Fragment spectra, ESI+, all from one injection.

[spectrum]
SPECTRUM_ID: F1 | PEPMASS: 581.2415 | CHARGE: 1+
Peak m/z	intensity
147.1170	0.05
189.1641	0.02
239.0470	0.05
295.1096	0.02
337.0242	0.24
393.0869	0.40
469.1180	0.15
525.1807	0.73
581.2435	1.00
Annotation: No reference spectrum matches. Candidate ion formulas, none certain: C29H43O8P2+, score 0.22. Precursor loses C4H8 to 525.1807. Small ions: 147.1170 C11H15+. Retention 7.9 min.

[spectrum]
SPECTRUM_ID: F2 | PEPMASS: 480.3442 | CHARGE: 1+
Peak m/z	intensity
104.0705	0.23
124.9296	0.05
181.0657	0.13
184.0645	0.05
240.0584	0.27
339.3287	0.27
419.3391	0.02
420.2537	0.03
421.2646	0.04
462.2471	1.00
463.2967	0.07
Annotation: Composition C24H51NO6P+; not identified further. This scan alone may not settle the call. Retention 8.1 min.

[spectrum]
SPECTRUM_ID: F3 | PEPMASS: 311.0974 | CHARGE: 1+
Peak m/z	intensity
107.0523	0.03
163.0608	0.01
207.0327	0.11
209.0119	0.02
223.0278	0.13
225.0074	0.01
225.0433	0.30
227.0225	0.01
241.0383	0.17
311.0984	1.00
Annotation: Likely siloxane background ion. (p = 0.95). Retention 8.2 min.

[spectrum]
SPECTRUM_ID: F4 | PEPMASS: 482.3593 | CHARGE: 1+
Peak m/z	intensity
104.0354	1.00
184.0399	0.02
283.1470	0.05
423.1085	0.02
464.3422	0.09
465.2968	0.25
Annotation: Composition C24H53NO6P+; not identified further. This scan alone may not settle the call. Retention 8.3 min.

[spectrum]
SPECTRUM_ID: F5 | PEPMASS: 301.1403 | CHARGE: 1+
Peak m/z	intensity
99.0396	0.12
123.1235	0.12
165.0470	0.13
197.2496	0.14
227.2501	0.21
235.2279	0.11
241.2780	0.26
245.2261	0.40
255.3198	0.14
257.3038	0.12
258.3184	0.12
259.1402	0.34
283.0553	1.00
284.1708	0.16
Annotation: Composition C16H22NaO4+; not identified further. Another ion of the same compound would help confirm this. Retention 8.3 min.

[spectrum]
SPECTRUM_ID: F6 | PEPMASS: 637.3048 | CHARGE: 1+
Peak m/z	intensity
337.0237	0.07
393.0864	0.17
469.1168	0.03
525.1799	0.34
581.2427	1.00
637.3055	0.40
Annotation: Tentatively CC(C)(C)c1ccc(OP2(=O)OCC3(CO2)COP(=O)(Oc2ccc(C(C)(C)C)cc2C(C)(C)C)OC3)c(C(C)(C)C)c1 (C33H50O8P2, [M+H]+). This scan alone may not settle the call. (p = 0.60). Retention 8.5 min.
Structure candidates for C33H50O8P2 [M+H]+, most likely first: CC(C)(C)c1ccc(OP2(=O)OCC3(CO2)COP(=O)(Oc2ccc(C(C)(C)C)cc2C(C)(C)C)OC3)c(C(C)(C)C)c1 0.60 | none of these 0.40
Peak assignments: m/z 337.0237 C11H15O8P2+ | m/z 393.0864 C15H23O8P2+ | m/z 525.1799 C25H35O8P2+ | m/z 581.2427 C29H43O8P2+ loss of C4H8 | m/z 637.3055 C33H51O8P2+ precursor

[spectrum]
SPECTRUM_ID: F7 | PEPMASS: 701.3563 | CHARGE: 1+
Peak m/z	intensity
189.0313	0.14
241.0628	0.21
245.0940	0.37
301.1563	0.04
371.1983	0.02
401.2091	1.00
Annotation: Tentative composition C35H59O10P2+. (p = 0.75). Retention 8.6 min.
Peak assignments: m/z 189.0313 C7H10O4P+ | m/z 241.0628 C11H14O4P+ | m/z 245.0940 C11H18O4P+ | m/z 401.2091 C20H34O6P+

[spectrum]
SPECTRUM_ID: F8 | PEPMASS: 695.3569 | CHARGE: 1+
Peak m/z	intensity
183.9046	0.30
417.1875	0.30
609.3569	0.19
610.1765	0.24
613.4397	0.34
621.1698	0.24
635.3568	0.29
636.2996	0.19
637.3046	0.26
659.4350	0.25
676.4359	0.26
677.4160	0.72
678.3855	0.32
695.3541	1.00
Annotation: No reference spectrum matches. No confident formula. Precursor loses C3H2O3 to 609.3569. Retention 8.6 min.

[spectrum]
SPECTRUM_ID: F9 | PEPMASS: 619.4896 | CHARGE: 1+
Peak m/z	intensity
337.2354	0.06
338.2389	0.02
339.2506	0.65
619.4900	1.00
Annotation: Tentative composition C36H68NaO6+. This scan alone may not settle the call. (p = 0.88). Retention 8.7 min.
Peak assignments: m/z 337.2354 C18H34NaO4+ | m/z 339.2506 C18H36NaO4+ | m/z 619.4900 C36H68NaO6+ precursor

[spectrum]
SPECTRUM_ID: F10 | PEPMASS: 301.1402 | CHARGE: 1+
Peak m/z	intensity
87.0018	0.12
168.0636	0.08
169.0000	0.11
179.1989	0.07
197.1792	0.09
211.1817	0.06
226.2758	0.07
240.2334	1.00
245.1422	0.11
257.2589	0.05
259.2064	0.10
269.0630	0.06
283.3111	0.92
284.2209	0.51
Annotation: Composition C16H22NaO4+; not identified further. Another ion of the same compound would help confirm this. Retention 8.7 min.

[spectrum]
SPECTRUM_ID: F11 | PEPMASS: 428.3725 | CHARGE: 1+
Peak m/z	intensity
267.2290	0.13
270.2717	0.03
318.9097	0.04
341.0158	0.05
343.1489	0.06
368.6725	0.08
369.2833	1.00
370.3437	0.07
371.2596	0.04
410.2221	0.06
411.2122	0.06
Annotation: Tentative composition C25H50NO4+. Much of the strong signal is not assigned to this ion. Retention 8.8 min.

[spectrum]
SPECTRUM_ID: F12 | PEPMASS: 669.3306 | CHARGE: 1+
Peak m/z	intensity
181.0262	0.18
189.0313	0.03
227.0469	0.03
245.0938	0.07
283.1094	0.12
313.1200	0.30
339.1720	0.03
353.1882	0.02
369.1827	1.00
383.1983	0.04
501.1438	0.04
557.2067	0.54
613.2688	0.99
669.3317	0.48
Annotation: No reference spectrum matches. Candidate ion formulas, none certain: C34H55O9P2+, score 0.19. Precursor loses C4H8 to 613.2688. Retention 8.8 min.

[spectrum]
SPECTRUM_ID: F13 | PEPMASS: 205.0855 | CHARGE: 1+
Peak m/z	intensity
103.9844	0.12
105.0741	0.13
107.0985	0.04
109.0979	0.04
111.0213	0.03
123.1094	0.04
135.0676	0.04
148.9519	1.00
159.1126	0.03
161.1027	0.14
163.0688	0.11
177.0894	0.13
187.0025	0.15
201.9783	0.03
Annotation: Tentative composition C12H13O3+. This scan alone may not settle the call. Much of the strong signal is not assigned to this ion. Retention 8.8 min.

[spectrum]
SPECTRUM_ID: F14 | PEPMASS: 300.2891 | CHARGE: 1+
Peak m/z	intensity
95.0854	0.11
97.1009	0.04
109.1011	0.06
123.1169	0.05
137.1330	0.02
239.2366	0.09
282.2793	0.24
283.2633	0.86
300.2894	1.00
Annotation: Likely Palmitoylethanolamide, CCCCCCCCCCCCCCCC(=O)NCCO or a close isomer (C18H37NO2, [M+H]+). (p = 0.75). Retention 8.9 min.
Structure candidates for C18H37NO2 [M+H]+, most likely first: Palmitoylethanolamide, CCCCCCCCCCCCCCCC(=O)NCCO 0.75 | 2-aminoethyl hexadecanoate, CCCCCCCCCCCCCCCC(=O)OCCN 0.04 | none of these 0.21
Peak assignments: m/z 95.0854 C7H11+ | m/z 97.1009 C7H13+ | m/z 109.1011 C8H13+ | m/z 123.1169 C9H15+ | m/z 239.2366 C16H31O+ loss of C2H7NO | m/z 282.2793 C18H36NO+ loss of H2O | m/z 283.2633 C18H35O2+ loss of NH3 | m/z 300.2894 C18H38NO2+ precursor

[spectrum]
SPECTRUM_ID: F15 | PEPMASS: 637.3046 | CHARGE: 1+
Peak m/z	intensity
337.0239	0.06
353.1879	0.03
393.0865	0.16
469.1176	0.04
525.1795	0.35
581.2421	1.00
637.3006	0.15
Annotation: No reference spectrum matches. Candidate ion formulas, none certain: C33H51O8P2+, score 0.27. Precursor loses C4H8 to 581.2421. Retention 9.0 min.

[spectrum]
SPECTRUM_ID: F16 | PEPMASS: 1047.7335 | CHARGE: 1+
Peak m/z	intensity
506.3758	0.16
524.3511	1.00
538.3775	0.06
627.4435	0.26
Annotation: Composition C52H109N2O14P2+; not identified further. This scan alone may not settle the call. Much of the strong signal is not assigned to this ion. Retention 9.1 min.

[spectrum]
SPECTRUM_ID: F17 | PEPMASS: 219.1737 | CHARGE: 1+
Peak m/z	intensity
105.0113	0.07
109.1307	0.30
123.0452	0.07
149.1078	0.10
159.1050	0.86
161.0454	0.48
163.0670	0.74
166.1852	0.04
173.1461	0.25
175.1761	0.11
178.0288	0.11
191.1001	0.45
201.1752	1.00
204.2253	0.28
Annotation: Tentative composition C15H23O+. This scan alone may not settle the call. Much of the strong signal is not assigned to this ion. Retention 9.2 min.

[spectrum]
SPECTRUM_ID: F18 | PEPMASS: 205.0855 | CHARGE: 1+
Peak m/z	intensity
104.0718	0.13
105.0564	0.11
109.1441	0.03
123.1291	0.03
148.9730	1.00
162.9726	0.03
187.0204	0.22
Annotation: Tentative composition C12H13O3+. This scan alone may not settle the call. Much of the strong signal is not assigned to this ion. Retention 9.2 min.

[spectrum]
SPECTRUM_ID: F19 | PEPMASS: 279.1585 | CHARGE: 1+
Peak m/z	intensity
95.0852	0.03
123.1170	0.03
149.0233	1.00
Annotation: Tentatively Dibutyl phthalate, CCCCOC(=O)c1ccccc1C(=O)OCCCC or a related isomer (C16H22O4, [M+H]+). (p = 0.52). Retention 9.3 min.
Structure candidates for C16H22O4 [M+H]+, most likely first: Dibutyl phthalate, CCCCOC(=O)c1ccccc1C(=O)OCCCC 0.52 | Diisobutyl phthalate, CC(C)COC(=O)c1ccccc1C(=O)OCC(C)C 0.07 | MEHP, CCCCC(CC)COC(=O)c1ccccc1C(=O)O 0.05 | none of these 0.36
Peak assignments: m/z 149.0233 C8H5O3+

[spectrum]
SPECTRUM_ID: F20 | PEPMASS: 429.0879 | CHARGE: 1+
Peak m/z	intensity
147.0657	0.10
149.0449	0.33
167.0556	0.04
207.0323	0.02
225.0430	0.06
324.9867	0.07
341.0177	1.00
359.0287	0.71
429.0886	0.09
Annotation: Likely siloxane background ion. (p = 0.95). Retention 9.3 min.

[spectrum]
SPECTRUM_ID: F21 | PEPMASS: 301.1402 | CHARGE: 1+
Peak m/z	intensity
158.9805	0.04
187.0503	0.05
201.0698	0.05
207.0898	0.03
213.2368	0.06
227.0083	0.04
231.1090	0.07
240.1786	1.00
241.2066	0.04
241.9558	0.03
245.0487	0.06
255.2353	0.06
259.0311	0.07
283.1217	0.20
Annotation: Tentative composition C16H22NaO4+. This scan alone may not settle the call. Retention 9.4 min.

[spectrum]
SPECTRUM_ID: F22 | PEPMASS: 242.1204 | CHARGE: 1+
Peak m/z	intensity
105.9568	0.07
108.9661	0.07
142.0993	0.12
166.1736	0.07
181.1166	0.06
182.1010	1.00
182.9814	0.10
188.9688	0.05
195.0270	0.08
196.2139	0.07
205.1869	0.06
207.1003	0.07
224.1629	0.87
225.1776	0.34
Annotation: Tentative composition C12H20NO2S+. This scan alone may not settle the call. Much of the strong signal is not assigned to this ion. Retention 9.5 min.

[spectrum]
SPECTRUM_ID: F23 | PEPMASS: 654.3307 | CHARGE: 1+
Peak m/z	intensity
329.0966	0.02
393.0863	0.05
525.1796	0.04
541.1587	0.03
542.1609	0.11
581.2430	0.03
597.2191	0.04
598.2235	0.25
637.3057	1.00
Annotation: Tentative composition C33H54NO8P2+. This spectrum alone may not be enough to confirm it. (p = 0.69). Retention 9.6 min.
Structure candidates for C33H50O8P2 [M+NH4]+, most likely first: CC(C)(C)c1ccc(OP2(=O)OCC3(CO2)COP(=O)(Oc2ccc(C(C)(C)C)cc2C(C)(C)C)OC3)c(C(C)(C)C)c1 0.34 | none of these 0.66
Peak assignments: m/z 393.0863 C15H23O8P2+ | m/z 525.1796 C25H35O8P2+ | m/z 637.3057 C33H51O8P2+ loss of NH3

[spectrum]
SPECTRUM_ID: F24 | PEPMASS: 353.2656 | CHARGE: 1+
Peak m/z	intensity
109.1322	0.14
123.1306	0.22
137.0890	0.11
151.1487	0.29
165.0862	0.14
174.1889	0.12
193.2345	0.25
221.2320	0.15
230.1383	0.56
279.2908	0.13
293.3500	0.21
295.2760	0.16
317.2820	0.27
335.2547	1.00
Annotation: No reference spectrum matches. No confident formula. Precursor loses H2O to 335.2547. Small ions: 151.1487 C11H19+. Retention 9.6 min.

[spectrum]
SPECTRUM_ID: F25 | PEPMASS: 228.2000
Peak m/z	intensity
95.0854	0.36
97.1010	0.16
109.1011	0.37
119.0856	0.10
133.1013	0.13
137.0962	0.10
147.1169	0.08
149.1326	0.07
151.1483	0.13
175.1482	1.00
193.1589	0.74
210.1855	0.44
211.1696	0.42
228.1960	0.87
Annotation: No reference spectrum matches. No confident formula. Retention 9.7 min.

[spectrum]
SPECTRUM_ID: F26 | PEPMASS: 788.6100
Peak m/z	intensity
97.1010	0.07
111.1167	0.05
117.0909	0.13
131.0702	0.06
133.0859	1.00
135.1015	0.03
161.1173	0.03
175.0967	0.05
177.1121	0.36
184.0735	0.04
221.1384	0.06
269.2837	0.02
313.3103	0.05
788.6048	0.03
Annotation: Tentatively CCCCCCCCCCCCCCCCOCCOCCOCCOCCOCCOCCOCCOCCOCCOCCOCCOCCO or a related isomer (C40H82O13, [M+NH4]+). (p = 0.58). Retention 9.7 min.
Structure candidates for C40H82O13 [M+NH4]+, most likely first: CCCCCCCCCCCCCCCCOCCOCCOCCOCCOCCOCCOCCOCCOCCOCCOCCOCCO 0.58 | CCCCCCCCC(CCCCCC)COCCOCCOCCOCCOCCOCCOCCOCCOCCOCCOCCOCCO 0.04 | none of these 0.38
Peak assignments: m/z 97.1010 C7H13+ | m/z 111.1167 C8H15+ | m/z 117.0909 C6H13O2+ | m/z 131.0702 C6H11O3+ | m/z 133.0859 C6H13O3+ | m/z 175.0967 C8H15O4+ | m/z 177.1121 C8H17O4+ | m/z 221.1384 C10H21O5+ | m/z 313.3103 C20H41O2+ | m/z 788.6048 C40H86NO13+ precursor

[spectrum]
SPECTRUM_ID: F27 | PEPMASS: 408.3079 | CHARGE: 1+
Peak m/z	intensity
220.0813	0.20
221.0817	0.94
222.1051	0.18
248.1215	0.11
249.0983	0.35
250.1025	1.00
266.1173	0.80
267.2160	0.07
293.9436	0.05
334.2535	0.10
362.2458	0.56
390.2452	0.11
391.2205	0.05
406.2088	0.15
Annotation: Tentative composition C22H43NNaO4+. Another ion of the same compound would help confirm this. Much of the strong signal is not assigned to this ion. Retention 9.8 min.

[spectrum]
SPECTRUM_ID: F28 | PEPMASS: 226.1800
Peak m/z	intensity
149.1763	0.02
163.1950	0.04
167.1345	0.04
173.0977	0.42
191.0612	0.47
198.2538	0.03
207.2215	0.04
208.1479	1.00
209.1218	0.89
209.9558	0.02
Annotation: Composition C13H24NO2+; not identified further. This scan alone may not settle the call. Much of the strong signal is not assigned to this ion. Retention 9.8 min.

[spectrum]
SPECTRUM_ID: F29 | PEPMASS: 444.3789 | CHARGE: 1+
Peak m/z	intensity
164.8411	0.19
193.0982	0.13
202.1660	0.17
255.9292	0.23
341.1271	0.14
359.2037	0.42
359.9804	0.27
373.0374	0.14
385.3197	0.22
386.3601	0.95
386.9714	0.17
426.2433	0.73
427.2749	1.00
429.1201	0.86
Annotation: Tentative composition C24H50N3O4+. This scan alone may not settle the call. Much of the strong signal is not assigned to this ion. Retention 9.8 min.

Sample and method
Sample origin: Homo sapiens
MS platform: LTQ Velos ETD
Method: LC-MS/MS lipidomics, positive mode
Material: blood plasma
Clinical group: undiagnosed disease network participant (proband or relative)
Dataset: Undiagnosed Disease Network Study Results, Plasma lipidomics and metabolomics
